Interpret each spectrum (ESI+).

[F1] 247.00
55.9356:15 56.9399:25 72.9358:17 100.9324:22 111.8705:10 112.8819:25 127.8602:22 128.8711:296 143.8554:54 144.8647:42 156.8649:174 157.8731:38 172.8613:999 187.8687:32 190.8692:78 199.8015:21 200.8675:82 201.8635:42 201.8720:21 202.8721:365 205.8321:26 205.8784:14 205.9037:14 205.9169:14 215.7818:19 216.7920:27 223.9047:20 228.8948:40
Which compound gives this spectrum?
Reads as inorganic or metal-containing ion. Estimated probability 0.80. Retention 1191 s.

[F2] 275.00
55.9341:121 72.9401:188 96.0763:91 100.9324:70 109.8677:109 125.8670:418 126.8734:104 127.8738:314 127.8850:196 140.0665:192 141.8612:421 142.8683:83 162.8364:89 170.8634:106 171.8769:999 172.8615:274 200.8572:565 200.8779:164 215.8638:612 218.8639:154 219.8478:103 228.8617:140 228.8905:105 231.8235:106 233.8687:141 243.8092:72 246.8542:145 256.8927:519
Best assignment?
Reads as inorganic or metal-containing ion. A better scan would help confirm this. Estimated probability 0.78. Retention 1191 s.

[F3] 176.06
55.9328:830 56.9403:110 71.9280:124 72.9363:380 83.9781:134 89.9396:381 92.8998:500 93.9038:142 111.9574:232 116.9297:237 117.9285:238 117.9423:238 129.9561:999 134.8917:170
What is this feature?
Reads as inorganic or metal-containing ion. A better scan would help confirm this. Estimated probability 0.78. Retention 1192 s.

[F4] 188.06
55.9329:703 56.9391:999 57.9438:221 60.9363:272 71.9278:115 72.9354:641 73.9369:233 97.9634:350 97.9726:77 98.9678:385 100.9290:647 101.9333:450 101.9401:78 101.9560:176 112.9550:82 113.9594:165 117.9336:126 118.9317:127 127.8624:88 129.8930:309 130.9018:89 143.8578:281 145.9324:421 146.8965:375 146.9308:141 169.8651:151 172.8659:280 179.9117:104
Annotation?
Reads as inorganic or metal-containing ion. Estimated probability 0.80. Retention 1192 s.

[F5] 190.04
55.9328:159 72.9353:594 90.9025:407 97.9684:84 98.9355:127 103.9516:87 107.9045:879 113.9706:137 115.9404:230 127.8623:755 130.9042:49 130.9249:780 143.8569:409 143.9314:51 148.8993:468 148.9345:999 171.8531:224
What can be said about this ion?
Reads as inorganic or metal-containing ion. Estimated probability 0.80. Retention 1192 s.

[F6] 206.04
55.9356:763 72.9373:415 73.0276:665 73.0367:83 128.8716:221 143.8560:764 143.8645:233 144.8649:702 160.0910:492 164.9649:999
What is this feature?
Reads as inorganic or metal-containing ion. A better scan would help confirm this. Estimated probability 0.78. Retention 1192 s.

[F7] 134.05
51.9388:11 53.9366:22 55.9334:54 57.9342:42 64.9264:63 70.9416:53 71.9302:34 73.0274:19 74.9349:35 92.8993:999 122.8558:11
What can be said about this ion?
Reads as inorganic or metal-containing ion. Estimated probability 0.80. Retention 1192 s.

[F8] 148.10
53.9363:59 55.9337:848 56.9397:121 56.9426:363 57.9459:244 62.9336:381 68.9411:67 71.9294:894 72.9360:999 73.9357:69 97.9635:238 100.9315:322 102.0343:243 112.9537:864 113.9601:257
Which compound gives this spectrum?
Reads as inorganic or metal-containing ion. Estimated probability 0.80. Retention 1192 s.

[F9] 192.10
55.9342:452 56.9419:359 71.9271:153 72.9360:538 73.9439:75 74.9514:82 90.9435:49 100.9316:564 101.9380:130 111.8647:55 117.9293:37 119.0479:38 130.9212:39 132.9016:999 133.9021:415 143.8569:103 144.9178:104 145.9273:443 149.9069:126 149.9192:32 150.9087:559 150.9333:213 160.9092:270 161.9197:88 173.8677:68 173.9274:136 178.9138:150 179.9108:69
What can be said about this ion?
Reads as inorganic or metal-containing ion. Estimated probability 0.80. Retention 1192 s.

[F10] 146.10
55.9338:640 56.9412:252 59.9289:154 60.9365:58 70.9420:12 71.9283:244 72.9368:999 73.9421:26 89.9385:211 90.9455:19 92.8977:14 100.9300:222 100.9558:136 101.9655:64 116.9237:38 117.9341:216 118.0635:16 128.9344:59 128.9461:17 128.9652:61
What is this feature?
Reads as inorganic or metal-containing ion. Estimated probability 0.80. Retention 1192 s.

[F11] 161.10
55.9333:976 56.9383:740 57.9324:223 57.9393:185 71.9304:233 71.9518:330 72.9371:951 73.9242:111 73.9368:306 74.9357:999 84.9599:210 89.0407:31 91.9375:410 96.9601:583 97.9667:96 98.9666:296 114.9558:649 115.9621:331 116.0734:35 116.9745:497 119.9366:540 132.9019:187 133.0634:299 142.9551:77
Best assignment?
Reads as inorganic or metal-containing ion. Estimated probability 0.80. Retention 1193 s.

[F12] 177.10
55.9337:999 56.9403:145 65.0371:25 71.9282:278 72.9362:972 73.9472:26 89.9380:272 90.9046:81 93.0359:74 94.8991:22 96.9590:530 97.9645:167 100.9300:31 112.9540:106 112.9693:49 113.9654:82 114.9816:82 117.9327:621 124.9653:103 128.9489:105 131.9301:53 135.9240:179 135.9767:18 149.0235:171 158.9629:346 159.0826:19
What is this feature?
Reads as inorganic or metal-containing ion. Estimated probability 0.80. Retention 1193 s.

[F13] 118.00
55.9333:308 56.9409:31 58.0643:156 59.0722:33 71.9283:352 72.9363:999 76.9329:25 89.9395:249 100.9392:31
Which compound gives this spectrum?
Reads as inorganic or metal-containing ion. Estimated probability 0.80. Retention 1193 s.

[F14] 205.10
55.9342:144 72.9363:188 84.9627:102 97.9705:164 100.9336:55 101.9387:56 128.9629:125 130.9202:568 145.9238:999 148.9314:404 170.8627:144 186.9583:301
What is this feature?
Reads as inorganic or metal-containing ion. A better scan would help confirm this. Estimated probability 0.78. Retention 1193 s.

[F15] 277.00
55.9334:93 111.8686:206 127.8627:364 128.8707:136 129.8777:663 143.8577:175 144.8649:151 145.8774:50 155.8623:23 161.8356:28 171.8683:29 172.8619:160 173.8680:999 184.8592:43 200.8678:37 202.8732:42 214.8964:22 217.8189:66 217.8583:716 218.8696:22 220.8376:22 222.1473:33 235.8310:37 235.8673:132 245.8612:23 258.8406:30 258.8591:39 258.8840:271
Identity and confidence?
Reads as inorganic or metal-containing ion. Estimated probability 0.80. Retention 1193 s.

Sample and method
Acquired on: ABI Sciex 5600 TripleTOF
Run details: run type: standard; material: Blood (serum); chromatography: Reversed phase; ACQUITY UPLC BEH C18 (100 x 2.1mm,1.7um)
Dataset: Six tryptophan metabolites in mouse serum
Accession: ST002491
